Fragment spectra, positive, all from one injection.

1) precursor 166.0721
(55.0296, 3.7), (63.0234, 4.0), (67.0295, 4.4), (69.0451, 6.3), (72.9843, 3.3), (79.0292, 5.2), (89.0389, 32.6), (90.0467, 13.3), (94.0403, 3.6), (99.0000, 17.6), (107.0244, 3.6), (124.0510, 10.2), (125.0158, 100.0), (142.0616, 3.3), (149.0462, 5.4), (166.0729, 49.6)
Likely formula C6H7N5O ([M+H]+, ion C6H8N5O+). Some main peaks are unassigned, so the spectrum may be mixed. The spectrum may be mixed. It comes off at 6.6 min. Collision energy 53.

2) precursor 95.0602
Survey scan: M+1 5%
(54.0344, 100.0) (C3H4N+ loss of C2H3N), (55.0421, 3.9)
Ion formula C5H7N2+; adduct and structure open. (p = 1.00). It comes off at 6.6 min. Collision energy 53.

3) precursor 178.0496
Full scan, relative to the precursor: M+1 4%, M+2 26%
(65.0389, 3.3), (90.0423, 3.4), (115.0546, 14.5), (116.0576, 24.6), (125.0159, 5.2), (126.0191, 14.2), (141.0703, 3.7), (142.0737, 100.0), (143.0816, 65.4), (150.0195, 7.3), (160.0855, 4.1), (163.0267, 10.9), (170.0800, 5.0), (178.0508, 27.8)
Ion formula C11H10Cl+; adduct and structure open. The selected precursor is its M+1 isotope peak. It comes off at 6.6 min. Collision energy 53.

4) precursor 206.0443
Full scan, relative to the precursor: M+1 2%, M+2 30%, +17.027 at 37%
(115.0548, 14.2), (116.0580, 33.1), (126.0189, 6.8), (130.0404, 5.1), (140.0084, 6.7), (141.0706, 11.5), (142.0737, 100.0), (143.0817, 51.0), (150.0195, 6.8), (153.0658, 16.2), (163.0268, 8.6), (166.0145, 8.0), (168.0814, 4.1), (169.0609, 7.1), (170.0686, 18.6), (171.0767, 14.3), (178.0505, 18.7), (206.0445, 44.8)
Ion formula C12H10ClO+; adduct and structure open. The selected precursor is its M+1 isotope peak. It comes off at 6.6 min. Collision energy 53.

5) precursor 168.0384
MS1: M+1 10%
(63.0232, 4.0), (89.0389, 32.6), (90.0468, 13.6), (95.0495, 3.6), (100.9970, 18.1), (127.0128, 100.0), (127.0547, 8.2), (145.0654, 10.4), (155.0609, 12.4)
Ion formula C9H9ClN+; adduct and structure open. The selected precursor is its M+2 isotope peak. It comes off at 6.6 min. Collision energy 53.

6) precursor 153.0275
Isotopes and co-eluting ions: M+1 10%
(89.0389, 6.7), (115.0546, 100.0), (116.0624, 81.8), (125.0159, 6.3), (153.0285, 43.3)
Ion formula C9H8Cl+; adduct and structure open. The selected precursor is its M+2 isotope peak. (p = 0.92). It comes off at 6.6 min. Collision energy 53.

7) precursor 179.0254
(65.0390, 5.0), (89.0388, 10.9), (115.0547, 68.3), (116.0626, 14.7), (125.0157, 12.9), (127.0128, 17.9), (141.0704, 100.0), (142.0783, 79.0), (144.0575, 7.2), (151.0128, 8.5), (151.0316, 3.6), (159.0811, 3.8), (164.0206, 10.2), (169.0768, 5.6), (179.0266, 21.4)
Tentative composition C10H8ClO+. This spectrum alone may not be enough to confirm it. Some main peaks are unassigned, so the spectrum may be mixed. The spectrum may be mixed. It comes off at 6.6 min. Collision energy 53.

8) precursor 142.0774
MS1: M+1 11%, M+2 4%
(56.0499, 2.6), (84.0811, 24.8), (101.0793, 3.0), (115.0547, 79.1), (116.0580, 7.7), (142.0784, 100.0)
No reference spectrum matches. No formula scored well. It comes off at 6.7 min. Collision energy 53.

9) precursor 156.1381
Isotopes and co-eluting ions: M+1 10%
(55.0548, 4.1) (C4H7+), (58.0657, 100.0) (C3H8N+ loss of C6H10O), (83.0494, 4.3) (C5H7O+ loss of C4H11N), (115.0546, 5.8), (156.1389, 6.8) (C9H18NO+ (precursor))
Likely Triacetonamine, CC1(C)CC(=O)CC(C)(C)N1 (C9H17NO, [M+H]+). (p = 0.85). It comes off at 6.7 min. Collision energy 53.
Ranked candidates for C9H17NO [M+H]+: Triacetonamine, CC1(C)CC(=O)CC(C)(C)N1: 85% | none of these: 15%

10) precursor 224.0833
(56.9427, 22.6), (67.0546, 10.4) (C5H7+), (72.9374, 27.9), (89.0389, 22.7) (C7H5+), (113.9642, 15.5), (115.0548, 20.4) (C9H7+), (116.0624, 9.6), (125.0158, 100.0) (C7H6Cl+ loss of C5H9NO), (127.0127, 56.3), (128.0628, 15.7) (C10H8+•), (130.0658, 13.0) (C9H8N+ loss of C3H7ClO), (131.9747, 9.0), (141.0706, 16.8) (C11H9+ loss of CH6ClNO), (142.0735, 24.3), (143.0824, 11.1), (166.0540, 19.4) (C10H11Cl+•), (179.0624, 12.2) (C11H12Cl+ loss of CH3NO), (207.0582, 22.1) (C12H12ClO+ loss of NH3)
Tentatively Norketamine, NC1(c2ccccc2Cl)CCCCC1=O (C12H14ClNO, [M+H]+). (p = 0.56) The spectrum may be mixed. It comes off at 6.7 min. Collision energy 53.
Ranked candidates for C12H14ClNO [M+H]+: Norketamine, NC1(c2ccccc2Cl)CCCCC1=O: 56% | none of these: 44%

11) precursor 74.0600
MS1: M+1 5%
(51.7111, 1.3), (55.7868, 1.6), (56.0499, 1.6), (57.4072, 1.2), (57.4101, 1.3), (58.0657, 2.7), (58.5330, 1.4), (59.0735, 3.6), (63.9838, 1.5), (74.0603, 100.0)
Likely formula C3H7NO ([M+H]+, ion C3H8NO+). It comes off at 6.7 min. Collision energy 53.

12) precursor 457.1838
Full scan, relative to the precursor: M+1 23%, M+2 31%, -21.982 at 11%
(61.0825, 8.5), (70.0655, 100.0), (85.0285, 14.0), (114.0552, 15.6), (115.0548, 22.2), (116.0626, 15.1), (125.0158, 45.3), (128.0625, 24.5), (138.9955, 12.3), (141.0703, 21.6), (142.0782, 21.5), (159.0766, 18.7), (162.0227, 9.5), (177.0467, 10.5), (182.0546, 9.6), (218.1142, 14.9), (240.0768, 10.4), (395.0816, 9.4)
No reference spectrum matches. No formula scored well. It comes off at 6.7 min. Collision energy 53.

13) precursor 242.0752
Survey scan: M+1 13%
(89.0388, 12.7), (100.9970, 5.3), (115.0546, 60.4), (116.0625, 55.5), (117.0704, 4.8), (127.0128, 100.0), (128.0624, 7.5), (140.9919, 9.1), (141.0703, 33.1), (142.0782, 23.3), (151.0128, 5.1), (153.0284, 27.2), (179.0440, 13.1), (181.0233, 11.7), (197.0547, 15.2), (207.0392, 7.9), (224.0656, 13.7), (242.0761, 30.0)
Ion formula C12H15ClNO2+; adduct and structure open. The selected precursor is its M+2 isotope peak. (p = 0.98). It comes off at 6.8 min. Collision energy 53.

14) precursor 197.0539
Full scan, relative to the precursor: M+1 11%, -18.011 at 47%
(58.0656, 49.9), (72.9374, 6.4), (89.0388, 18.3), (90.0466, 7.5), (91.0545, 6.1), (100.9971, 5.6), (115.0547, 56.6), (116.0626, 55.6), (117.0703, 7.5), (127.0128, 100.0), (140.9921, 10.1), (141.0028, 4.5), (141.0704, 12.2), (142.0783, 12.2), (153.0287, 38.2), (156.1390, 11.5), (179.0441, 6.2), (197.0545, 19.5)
Ion formula C11H12ClO+; adduct and structure open. The selected precursor is its M+2 isotope peak. It comes off at 6.8 min. Collision energy 53.

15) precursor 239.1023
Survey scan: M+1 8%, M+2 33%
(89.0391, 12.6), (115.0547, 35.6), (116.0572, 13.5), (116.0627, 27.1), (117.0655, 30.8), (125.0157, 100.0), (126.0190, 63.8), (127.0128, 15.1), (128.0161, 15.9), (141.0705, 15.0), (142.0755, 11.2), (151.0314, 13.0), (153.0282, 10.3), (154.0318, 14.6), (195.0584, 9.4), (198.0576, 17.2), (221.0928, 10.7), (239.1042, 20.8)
Ion formula C13H17ClNO+; adduct and structure open. The selected precursor is its M+1 isotope peak. (p = 0.98). It comes off at 6.8 min. Collision energy 53.

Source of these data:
Source: Rattus norvegicus
MS platform: Thermo Q Exactive Orbitrap
Preparation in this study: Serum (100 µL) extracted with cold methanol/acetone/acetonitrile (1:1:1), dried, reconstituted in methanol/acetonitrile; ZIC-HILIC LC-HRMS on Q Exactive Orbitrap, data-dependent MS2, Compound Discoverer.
Sample: material: serum; time: 3 weeks treatment; health: chronic social isolation (depression model); treatment: vehicle (saline); group: Chronic social isolation
Data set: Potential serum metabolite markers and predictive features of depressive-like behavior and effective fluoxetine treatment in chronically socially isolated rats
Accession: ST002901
